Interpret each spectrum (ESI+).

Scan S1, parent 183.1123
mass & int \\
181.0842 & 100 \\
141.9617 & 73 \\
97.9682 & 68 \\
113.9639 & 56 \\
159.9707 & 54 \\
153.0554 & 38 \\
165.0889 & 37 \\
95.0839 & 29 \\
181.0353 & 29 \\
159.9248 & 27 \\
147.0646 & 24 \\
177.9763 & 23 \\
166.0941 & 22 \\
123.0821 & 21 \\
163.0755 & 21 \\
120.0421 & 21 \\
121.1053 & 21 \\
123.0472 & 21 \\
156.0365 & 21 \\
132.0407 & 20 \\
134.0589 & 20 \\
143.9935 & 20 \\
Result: Tentative composition C9H15N2O2+. Possibly formed in the source. Some main peaks are unassigned, so the spectrum may be mixed. RT 85 s.

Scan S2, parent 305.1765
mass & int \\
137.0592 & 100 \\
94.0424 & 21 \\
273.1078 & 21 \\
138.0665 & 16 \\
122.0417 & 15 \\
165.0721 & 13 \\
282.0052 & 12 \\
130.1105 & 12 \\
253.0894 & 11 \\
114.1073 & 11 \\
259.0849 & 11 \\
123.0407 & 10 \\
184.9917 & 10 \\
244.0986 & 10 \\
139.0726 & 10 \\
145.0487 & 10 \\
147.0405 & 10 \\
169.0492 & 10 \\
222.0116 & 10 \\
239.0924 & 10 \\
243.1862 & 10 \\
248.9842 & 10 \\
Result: C18H25O4+; most likely C18H24O4 as [M+H]+. No structure assigned. A better scan would help confirm this. RT 121 s.
Peak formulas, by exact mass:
137.0592 C8H9O2+
145.0487 C6H9O4+
169.0492 C8H9O4+

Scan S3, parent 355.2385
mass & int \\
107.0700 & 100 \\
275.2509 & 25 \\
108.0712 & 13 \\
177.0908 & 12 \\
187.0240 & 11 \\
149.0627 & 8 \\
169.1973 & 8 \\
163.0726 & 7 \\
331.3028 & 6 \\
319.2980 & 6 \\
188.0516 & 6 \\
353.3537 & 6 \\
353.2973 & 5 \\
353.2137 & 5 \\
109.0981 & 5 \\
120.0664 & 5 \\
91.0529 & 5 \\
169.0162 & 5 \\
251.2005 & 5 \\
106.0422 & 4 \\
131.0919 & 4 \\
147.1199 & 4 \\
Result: Tentative composition C22H31N2O2+. Some main peaks are unassigned, so the spectrum may be mixed. RT 372 s.

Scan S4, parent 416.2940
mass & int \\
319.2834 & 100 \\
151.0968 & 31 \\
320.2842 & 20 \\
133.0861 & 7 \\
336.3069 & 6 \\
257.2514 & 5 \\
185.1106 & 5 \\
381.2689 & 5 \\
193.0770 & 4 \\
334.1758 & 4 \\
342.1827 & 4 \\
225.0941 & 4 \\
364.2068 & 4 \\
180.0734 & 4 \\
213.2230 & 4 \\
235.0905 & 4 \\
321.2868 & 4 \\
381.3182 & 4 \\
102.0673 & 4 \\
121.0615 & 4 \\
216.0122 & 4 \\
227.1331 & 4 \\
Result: Tentative composition C20H43NNaO6+. Another ion of the same compound would help confirm this. RT 380 s.
Peak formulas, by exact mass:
133.0861 C6H13O3+
151.0968 C6H15O4+
319.2834 C18H39O4+ (C2H4NNaO2 lost)

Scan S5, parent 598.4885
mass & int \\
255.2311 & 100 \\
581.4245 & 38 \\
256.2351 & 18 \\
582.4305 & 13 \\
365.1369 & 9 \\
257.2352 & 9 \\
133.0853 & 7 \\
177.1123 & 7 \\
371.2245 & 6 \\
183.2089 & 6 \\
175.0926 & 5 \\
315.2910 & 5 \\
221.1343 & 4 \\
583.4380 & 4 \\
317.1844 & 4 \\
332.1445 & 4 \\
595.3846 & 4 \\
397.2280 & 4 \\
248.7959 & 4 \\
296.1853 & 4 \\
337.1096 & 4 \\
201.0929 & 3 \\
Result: Tentative composition C31H68NO9+. RT 418 s.
Structure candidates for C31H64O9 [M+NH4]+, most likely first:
CCCCCCCCCCCCCOCCOCCOCCOCCOCCOCCOCCOCCOCC 36%
CCCCCCCCCCCCCCCOCCOCCOCCOCCOCCOCCOCCOCCO 7%
none of these 57%
Peak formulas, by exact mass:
183.2089 C13H27+
255.2311 C16H31O2+
371.2245 C16H35O9+

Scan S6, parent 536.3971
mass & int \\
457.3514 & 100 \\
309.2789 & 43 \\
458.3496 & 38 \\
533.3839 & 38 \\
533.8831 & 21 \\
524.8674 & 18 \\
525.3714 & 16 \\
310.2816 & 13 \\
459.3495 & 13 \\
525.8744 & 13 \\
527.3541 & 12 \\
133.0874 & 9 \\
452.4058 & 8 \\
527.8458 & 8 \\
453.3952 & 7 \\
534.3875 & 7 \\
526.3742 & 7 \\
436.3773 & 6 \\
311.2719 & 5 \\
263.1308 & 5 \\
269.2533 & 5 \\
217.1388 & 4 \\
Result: Tentative composition C31H54NO6+. RT 452 s.
Peak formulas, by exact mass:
309.2789 C20H37O2+
311.2719 C23H35+
436.3773 C27H50NO3+
452.4058 C28H54NO3+ (C3O3 lost)
453.3952 C28H53O4+ (C3HNO2 lost)
457.3514 C26H49O6+ (C5H5N lost)
458.3496 C25H48NO6+ (C6H6 lost)
459.3495 C29H47O4+ (C2H7NO2 lost)

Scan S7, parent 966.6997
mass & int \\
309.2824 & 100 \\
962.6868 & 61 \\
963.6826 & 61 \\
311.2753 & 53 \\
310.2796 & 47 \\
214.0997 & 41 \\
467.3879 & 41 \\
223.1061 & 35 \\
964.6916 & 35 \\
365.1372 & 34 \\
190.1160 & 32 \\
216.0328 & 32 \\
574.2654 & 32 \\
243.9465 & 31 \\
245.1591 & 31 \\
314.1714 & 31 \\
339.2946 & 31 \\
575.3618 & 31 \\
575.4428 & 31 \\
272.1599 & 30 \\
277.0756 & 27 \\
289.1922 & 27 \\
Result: Tentative composition C51H101NO13P+. RT 454 s.
Peak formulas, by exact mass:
216.0328 C4H10NO9+
223.1061 C9H20O4P+
243.9465 C3H3NO10P+
311.2753 C23H35+
574.2654 C23H45NO13P+

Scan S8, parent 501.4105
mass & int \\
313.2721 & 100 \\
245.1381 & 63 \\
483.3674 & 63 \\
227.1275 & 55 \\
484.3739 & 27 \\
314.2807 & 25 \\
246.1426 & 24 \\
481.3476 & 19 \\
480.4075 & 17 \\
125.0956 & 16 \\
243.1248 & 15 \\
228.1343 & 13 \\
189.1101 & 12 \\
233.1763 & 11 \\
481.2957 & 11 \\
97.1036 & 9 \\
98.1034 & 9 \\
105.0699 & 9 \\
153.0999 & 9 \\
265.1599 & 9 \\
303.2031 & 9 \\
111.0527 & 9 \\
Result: Tentative composition C29H57O6+. Another ion of the same compound would help confirm this. RT 469 s.
Peak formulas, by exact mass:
105.0699 C8H9+
125.0956 C8H13O+
189.1101 C9H17O4+
227.1275 C12H19O4+
245.1381 C12H21O5+
313.2721 C19H37O3+

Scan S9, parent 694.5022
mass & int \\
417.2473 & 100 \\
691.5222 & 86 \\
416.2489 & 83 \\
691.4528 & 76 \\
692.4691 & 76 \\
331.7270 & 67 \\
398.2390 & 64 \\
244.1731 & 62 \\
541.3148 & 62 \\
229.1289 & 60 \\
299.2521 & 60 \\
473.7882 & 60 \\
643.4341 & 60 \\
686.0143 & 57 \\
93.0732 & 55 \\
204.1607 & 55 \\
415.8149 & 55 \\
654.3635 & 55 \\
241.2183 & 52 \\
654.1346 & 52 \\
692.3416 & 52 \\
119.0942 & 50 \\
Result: Tentative composition C36H73NO9P+. RT 495 s.

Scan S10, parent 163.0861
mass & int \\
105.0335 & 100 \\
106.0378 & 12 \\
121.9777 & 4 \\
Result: Tentative composition C9H11N2O+. RT 585 s.
Structure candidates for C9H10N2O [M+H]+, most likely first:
2-hydrazinylidene-1-phenylpropan-1-one, CC(=NN)C(=O)c1ccccc1 28%
N-(aziridin-1-yl)benzamide, O=C(NN1CC1)c1ccccc1 4%
none of these 68%
Peak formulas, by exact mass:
105.0335 C7H5O+ (C2H6N2 lost)

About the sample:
Organism or sample type: Homo sapiens
Instrument: maXis
Preparation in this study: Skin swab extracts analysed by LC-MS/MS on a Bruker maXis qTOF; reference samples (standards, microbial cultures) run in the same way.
Material: skin swab
Data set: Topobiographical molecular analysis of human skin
